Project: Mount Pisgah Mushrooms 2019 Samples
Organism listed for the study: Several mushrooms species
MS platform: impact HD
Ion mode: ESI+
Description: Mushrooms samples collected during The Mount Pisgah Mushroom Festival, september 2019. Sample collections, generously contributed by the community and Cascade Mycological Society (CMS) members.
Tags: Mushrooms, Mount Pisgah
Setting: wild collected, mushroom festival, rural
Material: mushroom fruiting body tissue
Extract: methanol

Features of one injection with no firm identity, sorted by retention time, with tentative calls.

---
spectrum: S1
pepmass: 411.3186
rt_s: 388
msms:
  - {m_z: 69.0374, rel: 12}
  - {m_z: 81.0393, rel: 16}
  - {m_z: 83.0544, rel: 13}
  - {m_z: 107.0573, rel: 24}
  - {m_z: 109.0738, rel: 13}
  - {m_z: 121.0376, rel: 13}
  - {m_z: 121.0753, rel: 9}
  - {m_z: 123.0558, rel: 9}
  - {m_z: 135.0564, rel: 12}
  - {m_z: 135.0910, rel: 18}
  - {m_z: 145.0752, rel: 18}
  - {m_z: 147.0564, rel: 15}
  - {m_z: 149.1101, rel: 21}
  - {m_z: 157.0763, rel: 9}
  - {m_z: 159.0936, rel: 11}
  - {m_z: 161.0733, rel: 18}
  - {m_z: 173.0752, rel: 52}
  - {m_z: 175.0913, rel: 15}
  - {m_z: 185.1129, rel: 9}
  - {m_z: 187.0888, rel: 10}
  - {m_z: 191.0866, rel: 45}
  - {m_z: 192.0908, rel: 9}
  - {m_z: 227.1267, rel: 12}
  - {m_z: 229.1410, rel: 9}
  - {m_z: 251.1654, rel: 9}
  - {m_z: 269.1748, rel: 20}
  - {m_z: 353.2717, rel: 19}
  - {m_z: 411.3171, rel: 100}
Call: Low-mass fragments fit 157.0763 C10H9N2+, 145.0752 C9H9N2+, 135.0910 C8H11N2+, 121.0753 C7H9N2+. No confident formula. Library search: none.

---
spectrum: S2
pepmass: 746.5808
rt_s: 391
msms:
  - {m_z: 147.0924, rel: 5}
  - {m_z: 149.1091, rel: 6}
  - {m_z: 161.1093, rel: 5}
  - {m_z: 205.1754, rel: 9}
  - {m_z: 233.2093, rel: 6}
  - {m_z: 247.2244, rel: 5}
  - {m_z: 254.2335, rel: 11}
  - {m_z: 259.2275, rel: 26, annotation: "C15H31O3+"}
  - {m_z: 260.2315, rel: 6}
  - {m_z: 272.2434, rel: 36}
  - {m_z: 273.2473, rel: 12}
  - {m_z: 276.2545, rel: 62, annotation: "C15H34NO3+"}
  - {m_z: 277.2400, rel: 32, annotation: "C18H31NO+•"}
  - {m_z: 282.2658, rel: 23}
  - {m_z: 294.2663, rel: 54}
  - {m_z: 295.2620, rel: 15, annotation: "C19H35O2+"}
  - {m_z: 312.2796, rel: 10}
  - {m_z: 368.3101, rel: 7}
  - {m_z: 382.3263, rel: 10}
  - {m_z: 530.4897, rel: 19}
  - {m_z: 531.4957, rel: 7}
  - {m_z: 548.5031, rel: 54, annotation: "C35H66NO3+ (loss of C6H14O7)"}
  - {m_z: 549.5065, rel: 19}
  - {m_z: 550.5104, rel: 6}
  - {m_z: 566.5128, rel: 100, annotation: "C35H68NO4+ (loss of C6H12O6)"}
  - {m_z: 567.5165, rel: 50}
  - {m_z: 568.5186, rel: 10}
  - {m_z: 653.4781, rel: 8}
Call: A weak lead: HexCer 35:1;O4, C41H79NO10, [M+H]+.

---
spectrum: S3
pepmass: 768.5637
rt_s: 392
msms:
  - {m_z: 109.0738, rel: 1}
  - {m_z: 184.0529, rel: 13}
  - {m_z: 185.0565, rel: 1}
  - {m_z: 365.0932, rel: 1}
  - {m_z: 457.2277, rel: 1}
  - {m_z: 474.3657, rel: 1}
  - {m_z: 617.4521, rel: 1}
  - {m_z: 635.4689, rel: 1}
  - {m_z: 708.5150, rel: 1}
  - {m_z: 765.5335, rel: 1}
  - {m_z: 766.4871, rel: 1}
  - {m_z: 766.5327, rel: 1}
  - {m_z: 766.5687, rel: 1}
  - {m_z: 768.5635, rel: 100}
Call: Ion formula probably C43H78NO10+. A better scan would help confirm this.

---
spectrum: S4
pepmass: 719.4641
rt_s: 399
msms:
  - {m_z: 95.0566, rel: 10}
  - {m_z: 109.0739, rel: 5}
  - {m_z: 111.0890, rel: 7}
  - {m_z: 120.9391, rel: 21}
  - {m_z: 123.0919, rel: 7}
  - {m_z: 132.0812, rel: 5}
  - {m_z: 133.0737, rel: 11}
  - {m_z: 147.0952, rel: 6}
  - {m_z: 176.0455, rel: 5}
  - {m_z: 184.9611, rel: 8, annotation: "C4H3NaO5P+"}
  - {m_z: 248.8403, rel: 7}
  - {m_z: 263.2150, rel: 8}
  - {m_z: 337.2595, rel: 6}
  - {m_z: 341.1960, rel: 7}
  - {m_z: 439.2199, rel: 5, annotation: "C21H37NaO6P+"}
  - {m_z: 575.4952, rel: 11}
  - {m_z: 577.5178, rel: 7, annotation: "C37H69O4+ (loss of C2NaO4P)"}
  - {m_z: 599.5020, rel: 54, annotation: "C37H68NaO4+ (loss of C2HO4P)"}
  - {m_z: 600.5109, rel: 34}
  - {m_z: 601.5163, rel: 15}
  - {m_z: 621.4837, rel: 100, annotation: "C39H66NaO4+ (loss of H3PO4)"}
  - {m_z: 622.4866, rel: 61}
  - {m_z: 623.4975, rel: 15}
  - {m_z: 625.4388, rel: 5}
  - {m_z: 716.5233, rel: 10}
  - {m_z: 717.4554, rel: 16}
  - {m_z: 717.5026, rel: 10}
  - {m_z: 719.4669, rel: 26, annotation: "C39H69NaO8P+ precursor"}
Call: Ion formula probably C39H69NaO8P+.

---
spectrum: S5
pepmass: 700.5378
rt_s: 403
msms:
  - {m_z: 133.0767, rel: 5}
  - {m_z: 135.0916, rel: 5}
  - {m_z: 231.1951, rel: 6, annotation: "C13H27O3+"}
  - {m_z: 233.2081, rel: 4}
  - {m_z: 245.2112, rel: 15, annotation: "C14H29O3+"}
  - {m_z: 248.2211, rel: 34, annotation: "C13H30NO3+"}
  - {m_z: 249.2243, rel: 7}
  - {m_z: 258.2274, rel: 17}
  - {m_z: 259.2262, rel: 4, annotation: "C15H31O3+"}
  - {m_z: 262.2377, rel: 100, annotation: "C14H32NO3+"}
  - {m_z: 263.2403, rel: 18}
  - {m_z: 266.2339, rel: 5}
  - {m_z: 272.2452, rel: 7}
  - {m_z: 276.2546, rel: 9, annotation: "C15H34NO3+"}
  - {m_z: 280.2488, rel: 14}
  - {m_z: 324.2811, rel: 5}
  - {m_z: 336.2799, rel: 6}
  - {m_z: 337.2632, rel: 4}
  - {m_z: 354.2902, rel: 16, annotation: "C25H38O+•"}
  - {m_z: 490.4587, rel: 5}
  - {m_z: 502.4573, rel: 34}
  - {m_z: 503.4624, rel: 11}
  - {m_z: 504.4692, rel: 7}
  - {m_z: 520.4707, rel: 19, annotation: "C33H62NO3+ (loss of C6H12O6)"}
  - {m_z: 521.4717, rel: 6}
  - {m_z: 599.4993, rel: 19}
  - {m_z: 600.5047, rel: 8}
  - {m_z: 682.5239, rel: 11, annotation: "C39H72NO8+ (loss of H2O)"}
Call: A weak lead: HexCer 33:2;O3, C39H73NO9, [M+H]+.

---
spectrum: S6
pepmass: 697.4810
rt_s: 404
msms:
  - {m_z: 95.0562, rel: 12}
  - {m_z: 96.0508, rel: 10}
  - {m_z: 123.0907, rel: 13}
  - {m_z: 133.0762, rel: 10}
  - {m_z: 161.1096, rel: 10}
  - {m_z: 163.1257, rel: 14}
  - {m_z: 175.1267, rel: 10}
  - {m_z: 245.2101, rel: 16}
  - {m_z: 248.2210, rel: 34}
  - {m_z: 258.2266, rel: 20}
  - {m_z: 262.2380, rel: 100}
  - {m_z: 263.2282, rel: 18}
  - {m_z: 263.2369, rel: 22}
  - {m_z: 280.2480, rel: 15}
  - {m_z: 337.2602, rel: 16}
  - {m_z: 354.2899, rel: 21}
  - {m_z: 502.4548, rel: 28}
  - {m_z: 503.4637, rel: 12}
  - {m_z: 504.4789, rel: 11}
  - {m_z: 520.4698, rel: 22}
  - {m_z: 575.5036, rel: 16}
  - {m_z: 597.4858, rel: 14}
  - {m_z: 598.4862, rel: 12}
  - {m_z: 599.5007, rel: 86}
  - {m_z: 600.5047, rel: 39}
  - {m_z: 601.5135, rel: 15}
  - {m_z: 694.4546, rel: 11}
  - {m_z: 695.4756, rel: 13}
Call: The ion is C39H70O8P+. A better scan would help confirm this.

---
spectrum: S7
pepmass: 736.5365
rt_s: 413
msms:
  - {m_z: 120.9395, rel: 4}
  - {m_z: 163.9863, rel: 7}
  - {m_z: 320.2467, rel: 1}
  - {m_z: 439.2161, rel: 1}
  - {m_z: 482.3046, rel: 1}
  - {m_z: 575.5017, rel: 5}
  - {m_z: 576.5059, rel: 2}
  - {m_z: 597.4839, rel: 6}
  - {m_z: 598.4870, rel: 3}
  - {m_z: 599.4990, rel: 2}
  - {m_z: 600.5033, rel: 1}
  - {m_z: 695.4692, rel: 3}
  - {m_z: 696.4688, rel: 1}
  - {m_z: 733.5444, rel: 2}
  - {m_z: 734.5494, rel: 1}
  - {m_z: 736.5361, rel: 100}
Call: Ion formula probably C40H75NNaO9+. Another ion of the same compound would help confirm this.

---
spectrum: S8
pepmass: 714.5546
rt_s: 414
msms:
  - {m_z: 96.0522, rel: 3}
  - {m_z: 133.0761, rel: 3}
  - {m_z: 147.0928, rel: 3}
  - {m_z: 233.2094, rel: 3}
  - {m_z: 245.2105, rel: 14, annotation: "C14H29O3+"}
  - {m_z: 246.2139, rel: 3}
  - {m_z: 262.2378, rel: 100, annotation: "C14H32NO3+"}
  - {m_z: 263.2405, rel: 21}
  - {m_z: 272.2440, rel: 17}
  - {m_z: 273.2482, rel: 4}
  - {m_z: 276.2549, rel: 15}
  - {m_z: 277.2583, rel: 3}
  - {m_z: 280.2501, rel: 11}
  - {m_z: 310.2607, rel: 3}
  - {m_z: 338.2944, rel: 4}
  - {m_z: 350.2945, rel: 3}
  - {m_z: 368.3067, rel: 13, annotation: "C26H40O+•"}
  - {m_z: 369.3115, rel: 3}
  - {m_z: 504.4730, rel: 3}
  - {m_z: 516.4739, rel: 28}
  - {m_z: 517.4775, rel: 11}
  - {m_z: 518.4884, rel: 8}
  - {m_z: 534.4850, rel: 17}
  - {m_z: 535.4888, rel: 7}
  - {m_z: 575.5016, rel: 38, annotation: "C37H67O4+ (loss of C3H9NO5)"}
  - {m_z: 576.5054, rel: 15}
  - {m_z: 696.5421, rel: 8, annotation: "C40H74NO8+ (loss of H2O)"}
  - {m_z: 697.5446, rel: 5}
Call: A weak lead: HexCer 34:2;O3, C40H75NO9, [M+H]+.

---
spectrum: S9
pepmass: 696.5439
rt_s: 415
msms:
  - {m_z: 95.0550, rel: 3}
  - {m_z: 133.0755, rel: 3}
  - {m_z: 135.0920, rel: 4}
  - {m_z: 147.0920, rel: 4}
  - {m_z: 149.1080, rel: 4}
  - {m_z: 233.2084, rel: 3}
  - {m_z: 245.2101, rel: 11, annotation: "C14H29O3+"}
  - {m_z: 246.2163, rel: 6}
  - {m_z: 259.2289, rel: 4}
  - {m_z: 262.2376, rel: 100, annotation: "C14H32NO3+"}
  - {m_z: 263.2415, rel: 16}
  - {m_z: 272.2436, rel: 11}
  - {m_z: 276.2542, rel: 13, annotation: "C15H34NO3+"}
  - {m_z: 280.2487, rel: 6}
  - {m_z: 281.2524, rel: 3}
  - {m_z: 310.2665, rel: 3}
  - {m_z: 337.2613, rel: 3}
  - {m_z: 350.2914, rel: 3}
  - {m_z: 368.3067, rel: 7}
  - {m_z: 516.4725, rel: 19}
  - {m_z: 517.4753, rel: 8}
  - {m_z: 518.4900, rel: 6}
  - {m_z: 534.4857, rel: 4, annotation: "C34H64NO3+ (loss of C6H10O5)"}
  - {m_z: 597.4848, rel: 11, annotation: "C39H65O4+ (loss of CH9NO4)"}
  - {m_z: 598.4882, rel: 4}
  - {m_z: 599.5037, rel: 17, annotation: "C39H67O4+ (loss of CH7NO4)"}
  - {m_z: 600.5037, rel: 5}
  - {m_z: 696.5457, rel: 8, annotation: "C40H74NO8+ precursor"}
Call: Ion formula probably C40H74NO8+. Another ion of the same compound would help confirm this.

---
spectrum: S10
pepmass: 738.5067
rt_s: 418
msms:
  - {m_z: 81.0393, rel: 5}
  - {m_z: 95.0565, rel: 6}
  - {m_z: 120.9394, rel: 40}
  - {m_z: 135.0900, rel: 5}
  - {m_z: 145.9734, rel: 4}
  - {m_z: 163.9855, rel: 100}
  - {m_z: 263.2260, rel: 8}
  - {m_z: 337.2646, rel: 4}
  - {m_z: 439.2131, rel: 5}
  - {m_z: 461.1968, rel: 4}
  - {m_z: 575.5018, rel: 48}
  - {m_z: 576.5042, rel: 27}
  - {m_z: 577.5078, rel: 5}
  - {m_z: 597.4857, rel: 87}
  - {m_z: 598.4897, rel: 40}
  - {m_z: 599.5008, rel: 24, annotation: "C37H68NaO4+ (loss of C2H6NO4P)"}
  - {m_z: 600.5120, rel: 5}
  - {m_z: 601.5186, rel: 78, annotation: "C37H70NaO4+ (loss of C2H4NO4P)"}
  - {m_z: 602.5255, rel: 21, annotation: "C35H73NO4P+ (loss of C4HNaO4)"}
  - {m_z: 619.4716, rel: 27, annotation: "C34H68O7P+ (loss of C5H6NNaO)"}
  - {m_z: 620.4778, rel: 12}
  - {m_z: 695.4649, rel: 44, annotation: "C37H69NaO8P+ (loss of C2H5N)"}
  - {m_z: 696.4684, rel: 22}
  - {m_z: 697.4711, rel: 4}
  - {m_z: 717.4461, rel: 11}
  - {m_z: 718.4556, rel: 8}
  - {m_z: 736.5360, rel: 38}
  - {m_z: 738.5078, rel: 67, annotation: "C39H74NNaO8P+ precursor"}
Call: The ion is C39H74NNaO8P+. Another ion of the same compound would help confirm this.

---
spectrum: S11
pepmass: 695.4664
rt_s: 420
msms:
  - {m_z: 93.0413, rel: 8}
  - {m_z: 95.0547, rel: 6}
  - {m_z: 98.9579, rel: 7}
  - {m_z: 120.9375, rel: 8}
  - {m_z: 121.0736, rel: 8}
  - {m_z: 123.0910, rel: 10}
  - {m_z: 133.0800, rel: 7}
  - {m_z: 137.1077, rel: 6}
  - {m_z: 154.9860, rel: 6, annotation: "C4H5NaO3P+"}
  - {m_z: 172.9985, rel: 7}
  - {m_z: 227.1628, rel: 6, annotation: "C11H24NaO3+"}
  - {m_z: 243.1935, rel: 8}
  - {m_z: 245.2095, rel: 11}
  - {m_z: 257.1730, rel: 6, annotation: "C12H26NaO4+"}
  - {m_z: 261.2099, rel: 21}
  - {m_z: 263.2221, rel: 16, annotation: "C14H31O4+"}
  - {m_z: 337.2613, rel: 19}
  - {m_z: 523.4532, rel: 13, annotation: "C36H59O2+ (loss of CH10NaO6P)"}
  - {m_z: 524.4669, rel: 7}
  - {m_z: 541.4631, rel: 14, annotation: "C36H61O3+ (loss of CH8NaO5P)"}
  - {m_z: 575.5026, rel: 8, annotation: "C35H68NaO4+ (loss of C2HO4P)"}
  - {m_z: 595.4651, rel: 7}
  - {m_z: 597.4866, rel: 100, annotation: "C37H66NaO4+ (loss of H3PO4)"}
  - {m_z: 598.4888, rel: 64}
  - {m_z: 599.5000, rel: 70, annotation: "C37H68NaO4+ (loss of HO4P)"}
  - {m_z: 600.5056, rel: 20}
  - {m_z: 693.4565, rel: 8}
  - {m_z: 695.4672, rel: 34, annotation: "C37H69NaO8P+ precursor"}
Call: Likely the lipid PA 34:2 (C37H69O8P, [M+Na]+). A better scan would help confirm this.

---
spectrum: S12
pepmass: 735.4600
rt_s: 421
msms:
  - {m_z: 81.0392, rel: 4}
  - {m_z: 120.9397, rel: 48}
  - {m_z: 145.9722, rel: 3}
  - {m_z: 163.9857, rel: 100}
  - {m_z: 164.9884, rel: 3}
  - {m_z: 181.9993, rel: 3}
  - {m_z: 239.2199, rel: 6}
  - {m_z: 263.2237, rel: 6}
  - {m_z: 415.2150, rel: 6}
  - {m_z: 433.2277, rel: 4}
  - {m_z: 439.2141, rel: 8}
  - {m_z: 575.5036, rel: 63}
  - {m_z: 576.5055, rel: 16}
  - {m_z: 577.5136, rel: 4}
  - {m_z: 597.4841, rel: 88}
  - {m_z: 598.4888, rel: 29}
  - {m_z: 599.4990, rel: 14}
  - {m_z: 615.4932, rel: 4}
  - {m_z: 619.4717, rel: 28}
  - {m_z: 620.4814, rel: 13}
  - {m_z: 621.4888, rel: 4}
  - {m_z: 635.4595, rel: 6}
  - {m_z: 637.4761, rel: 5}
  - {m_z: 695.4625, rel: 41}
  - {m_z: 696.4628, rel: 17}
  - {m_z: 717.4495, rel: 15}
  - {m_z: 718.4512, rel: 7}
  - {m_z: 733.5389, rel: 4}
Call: Ion formula probably C39H69NaO9P+. A better scan would help confirm this.

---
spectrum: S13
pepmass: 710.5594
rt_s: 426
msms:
  - {m_z: 81.0379, rel: 3}
  - {m_z: 109.0736, rel: 5}
  - {m_z: 123.0911, rel: 5}
  - {m_z: 135.0915, rel: 3}
  - {m_z: 147.0939, rel: 4}
  - {m_z: 149.1085, rel: 3}
  - {m_z: 247.2267, rel: 3}
  - {m_z: 259.2265, rel: 15, annotation: "C15H31O3+"}
  - {m_z: 260.2333, rel: 3}
  - {m_z: 272.2435, rel: 14}
  - {m_z: 273.2466, rel: 3}
  - {m_z: 276.2544, rel: 100, annotation: "C15H34NO3+"}
  - {m_z: 277.2566, rel: 25}
  - {m_z: 294.2646, rel: 10}
  - {m_z: 338.2959, rel: 4}
  - {m_z: 350.2950, rel: 3}
  - {m_z: 368.3044, rel: 10}
  - {m_z: 495.2646, rel: 3}
  - {m_z: 518.4869, rel: 3}
  - {m_z: 530.4895, rel: 20}
  - {m_z: 531.4941, rel: 10}
  - {m_z: 532.5052, rel: 10}
  - {m_z: 533.5052, rel: 3}
  - {m_z: 548.5012, rel: 7, annotation: "C35H66NO3+ (loss of C6H10O5)"}
  - {m_z: 575.5019, rel: 15, annotation: "C37H67O4+ (loss of C4H9NO4)"}
  - {m_z: 607.3936, rel: 4}
  - {m_z: 613.4786, rel: 4}
  - {m_z: 710.5587, rel: 8, annotation: "C41H76NO8+ precursor"}
Call: Likely the lipid HexCer 35:3;O2 (C41H75NO8, [M+H]+). A better scan would help confirm this.

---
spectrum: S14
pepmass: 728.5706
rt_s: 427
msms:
  - {m_z: 96.0518, rel: 3}
  - {m_z: 135.0922, rel: 2}
  - {m_z: 147.0931, rel: 2}
  - {m_z: 247.2268, rel: 3}
  - {m_z: 259.2269, rel: 14, annotation: "C15H31O3+"}
  - {m_z: 260.2299, rel: 4}
  - {m_z: 264.2534, rel: 2}
  - {m_z: 272.2444, rel: 18}
  - {m_z: 273.2476, rel: 3}
  - {m_z: 276.2546, rel: 100, annotation: "C15H34NO3+"}
  - {m_z: 277.2578, rel: 23}
  - {m_z: 278.2613, rel: 2}
  - {m_z: 294.2666, rel: 11}
  - {m_z: 295.2698, rel: 2}
  - {m_z: 310.2622, rel: 3}
  - {m_z: 338.2946, rel: 5}
  - {m_z: 350.2954, rel: 4}
  - {m_z: 368.3073, rel: 13, annotation: "C26H40O+•"}
  - {m_z: 369.3101, rel: 4}
  - {m_z: 530.4903, rel: 22}
  - {m_z: 531.4939, rel: 10}
  - {m_z: 532.5051, rel: 8}
  - {m_z: 533.5079, rel: 3}
  - {m_z: 548.5016, rel: 14, annotation: "C35H66NO3+ (loss of C6H12O6)"}
  - {m_z: 549.5040, rel: 6}
  - {m_z: 710.5597, rel: 7, annotation: "C41H76NO8+ (loss of H2O)"}
  - {m_z: 711.5625, rel: 3}
Call: A weak lead: HexCer 35:2;O3, C41H77NO9, [M+H]+. A better scan would help confirm this.

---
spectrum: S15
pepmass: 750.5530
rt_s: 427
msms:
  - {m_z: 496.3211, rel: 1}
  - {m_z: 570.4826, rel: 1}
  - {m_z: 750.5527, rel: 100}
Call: Ion formula probably C41H77NNaO9+. A better scan would help confirm this.
